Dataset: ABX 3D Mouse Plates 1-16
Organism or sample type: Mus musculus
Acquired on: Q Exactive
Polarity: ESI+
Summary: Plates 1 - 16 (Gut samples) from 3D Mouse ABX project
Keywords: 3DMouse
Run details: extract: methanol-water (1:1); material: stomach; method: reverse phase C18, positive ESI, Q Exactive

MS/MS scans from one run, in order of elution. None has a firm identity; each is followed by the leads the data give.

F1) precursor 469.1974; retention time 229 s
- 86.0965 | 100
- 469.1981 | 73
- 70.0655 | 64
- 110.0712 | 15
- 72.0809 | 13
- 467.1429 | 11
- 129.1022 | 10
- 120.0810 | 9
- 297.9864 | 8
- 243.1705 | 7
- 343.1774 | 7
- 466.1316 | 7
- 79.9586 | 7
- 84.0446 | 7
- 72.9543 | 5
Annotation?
Small ions: 120.0810 C8H10N+, 110.0712 C5H8N3+, 86.0965 C5H12N+, 84.0446 C4H6NO+, 72.0809 C4H10N+, 70.0655 C4H8N+. Candidate ion formulas, none certain: C26H25N6O3+ (74% of fragment height).

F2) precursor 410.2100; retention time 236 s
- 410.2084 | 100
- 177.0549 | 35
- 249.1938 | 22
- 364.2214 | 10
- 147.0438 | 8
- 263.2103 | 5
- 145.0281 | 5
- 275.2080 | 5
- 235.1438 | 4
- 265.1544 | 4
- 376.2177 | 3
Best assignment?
Candidate ion formulas, none certain: C20H32N3O4S+ (68% of fragment height).

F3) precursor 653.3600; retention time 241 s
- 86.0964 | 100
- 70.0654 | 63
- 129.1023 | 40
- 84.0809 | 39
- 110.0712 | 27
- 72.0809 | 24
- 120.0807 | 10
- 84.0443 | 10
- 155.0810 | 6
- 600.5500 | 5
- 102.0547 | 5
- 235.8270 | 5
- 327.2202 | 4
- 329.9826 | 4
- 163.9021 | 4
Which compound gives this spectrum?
Small ions: 120.0807 C8H10N+, 110.0712 C5H8N3+, 102.0547 C4H8NO2+, 86.0964 C5H12N+, 84.0809 C5H10N+, 84.0443 C4H6NO+, 72.0809 C4H10N+, 70.0654 C4H8N+. Candidate ion formulas, none certain: C28H53N4O13+ (86% of fragment height).

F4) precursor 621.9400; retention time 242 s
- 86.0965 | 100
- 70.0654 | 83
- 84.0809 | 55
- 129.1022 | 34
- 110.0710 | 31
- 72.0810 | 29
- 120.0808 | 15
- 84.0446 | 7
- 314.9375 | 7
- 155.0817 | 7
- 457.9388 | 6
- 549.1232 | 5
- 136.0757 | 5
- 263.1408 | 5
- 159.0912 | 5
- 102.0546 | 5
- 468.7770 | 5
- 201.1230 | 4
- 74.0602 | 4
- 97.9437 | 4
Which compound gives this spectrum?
Small ions: 155.0817 C7H11N2O2+, 136.0757 C8H10NO+, 120.0808 C8H10N+, 110.0710 C5H8N3+, 86.0965 C5H12N+, 84.0809 C5H10N+, 84.0446 C4H6NO+, 72.0810 C4H10N+, 70.0654 C4H8N+.

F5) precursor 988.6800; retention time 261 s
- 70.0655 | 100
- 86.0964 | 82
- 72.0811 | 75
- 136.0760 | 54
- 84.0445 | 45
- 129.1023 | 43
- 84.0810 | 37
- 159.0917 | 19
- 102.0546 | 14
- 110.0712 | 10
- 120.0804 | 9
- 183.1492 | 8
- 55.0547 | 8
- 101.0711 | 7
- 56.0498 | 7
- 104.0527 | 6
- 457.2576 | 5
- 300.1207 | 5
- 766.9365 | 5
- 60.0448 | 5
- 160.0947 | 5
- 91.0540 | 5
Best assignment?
Small ions: 159.0917 C10H11N2+, 136.0760 C8H10NO+, 120.0804 C8H10N+, 110.0712 C5H8N3+, 102.0546 C4H8NO2+, 101.0711 C4H9N2O+, 86.0964 C5H12N+, 84.0810 C5H10N+, 84.0445 C4H6NO+, 72.0811 C4H10N+, 70.0655 C4H8N+, 60.0448 C2H6NO+, 56.0498 C3H6N+, 55.0547 C4H7+.

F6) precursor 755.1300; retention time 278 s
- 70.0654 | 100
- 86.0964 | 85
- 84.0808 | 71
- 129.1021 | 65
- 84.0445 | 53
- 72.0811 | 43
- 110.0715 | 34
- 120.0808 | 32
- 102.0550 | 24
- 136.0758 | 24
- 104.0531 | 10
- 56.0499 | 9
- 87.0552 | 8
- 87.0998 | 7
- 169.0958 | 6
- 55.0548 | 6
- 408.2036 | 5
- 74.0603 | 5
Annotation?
Small ions: 136.0758 C8H10NO+, 120.0808 C8H10N+, 110.0715 C5H8N3+, 102.0550 C4H8NO2+, 87.0552 C3H7N2O+, 86.0964 C5H12N+, 84.0808 C5H10N+, 84.0445 C4H6NO+, 72.0811 C4H10N+, 70.0654 C4H8N+, 56.0499 C3H6N+, 55.0548 C4H7+.

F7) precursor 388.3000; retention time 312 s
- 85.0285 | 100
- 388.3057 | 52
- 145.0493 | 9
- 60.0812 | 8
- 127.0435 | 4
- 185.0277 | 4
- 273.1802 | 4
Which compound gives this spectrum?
Small ions: 85.0285 C4H5O2+, 60.0812 C3H10N+.

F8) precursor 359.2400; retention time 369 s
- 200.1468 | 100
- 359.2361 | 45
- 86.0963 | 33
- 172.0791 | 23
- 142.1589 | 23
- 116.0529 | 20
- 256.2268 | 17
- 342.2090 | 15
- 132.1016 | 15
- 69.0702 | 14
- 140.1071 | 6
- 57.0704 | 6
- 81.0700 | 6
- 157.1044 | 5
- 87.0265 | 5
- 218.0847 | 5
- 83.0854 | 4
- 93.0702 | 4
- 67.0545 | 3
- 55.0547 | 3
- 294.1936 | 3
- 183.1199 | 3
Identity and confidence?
Small ions: 142.1589 C9H20N+, 140.1071 C8H14NO+, 132.1016 C6H14NO2+, 86.0963 C5H12N+, 81.0700 C6H9+, 69.0702 C5H9+, 57.0704 C4H9+.
